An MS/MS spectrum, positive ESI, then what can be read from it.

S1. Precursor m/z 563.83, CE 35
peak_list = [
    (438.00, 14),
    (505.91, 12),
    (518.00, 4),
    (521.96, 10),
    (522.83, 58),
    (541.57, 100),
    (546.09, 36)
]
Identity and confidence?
Reads as inorganic or metal-containing ion. Confidence 0.65. Eluted at 20.2 min.

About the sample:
MS platform: LTQ-FT (Thermo Fisher Scientific)
This injection: blank injection
Project: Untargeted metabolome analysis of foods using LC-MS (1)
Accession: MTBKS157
